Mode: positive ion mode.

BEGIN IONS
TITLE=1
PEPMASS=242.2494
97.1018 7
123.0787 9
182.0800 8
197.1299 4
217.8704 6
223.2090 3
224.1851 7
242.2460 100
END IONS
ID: Composition C15H32NO+; not identified further. A better scan would help confirm this. Retention time: 7.6 min.

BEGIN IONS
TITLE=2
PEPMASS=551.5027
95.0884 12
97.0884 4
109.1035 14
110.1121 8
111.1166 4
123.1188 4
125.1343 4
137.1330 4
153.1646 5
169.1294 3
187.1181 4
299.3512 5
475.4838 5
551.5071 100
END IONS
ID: Tentative composition C35H67O4+. This ion alone may not settle the call. Retention time: 9.3 min.

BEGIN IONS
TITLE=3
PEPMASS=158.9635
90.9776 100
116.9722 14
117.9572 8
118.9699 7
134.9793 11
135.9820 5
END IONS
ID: Likely inorganic or metal-containing ion. A better scan would help confirm this. (p = 0.75). Retention time: 9.9 min.

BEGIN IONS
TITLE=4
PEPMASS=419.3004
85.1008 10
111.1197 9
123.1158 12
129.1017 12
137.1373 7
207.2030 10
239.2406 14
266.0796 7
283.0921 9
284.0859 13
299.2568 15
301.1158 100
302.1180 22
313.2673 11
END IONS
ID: Neutral losses: C6H12O6 to 239.2406. Small ions: 85.1008 C6H13+. Retention time: 7.7 min.

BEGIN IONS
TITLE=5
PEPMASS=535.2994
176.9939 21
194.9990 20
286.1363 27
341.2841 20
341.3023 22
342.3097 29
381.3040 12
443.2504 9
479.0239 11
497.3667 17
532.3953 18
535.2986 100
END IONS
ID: A weak lead: LPG 18:0, C24H49O9P, [M+Na]+. Retention time: 6.8 min.

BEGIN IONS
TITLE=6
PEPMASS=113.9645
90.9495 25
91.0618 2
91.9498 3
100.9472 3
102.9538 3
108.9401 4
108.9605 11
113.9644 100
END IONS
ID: Likely inorganic or metal-containing ion. (p = 0.80). Retention time: 10.0 min.

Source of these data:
Species: Staphylococcus hominis
Acquired on: maXis
Study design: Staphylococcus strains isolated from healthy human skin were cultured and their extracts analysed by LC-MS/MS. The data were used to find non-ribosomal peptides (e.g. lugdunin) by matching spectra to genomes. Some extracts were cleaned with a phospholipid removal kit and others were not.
Sample: setting: healthy human skin isolate; extract: methanol; material: bacterial culture supernatant extract; medium: Tryptic Soy Broth
Project: Staphylococcus healthy skin isolates
Repository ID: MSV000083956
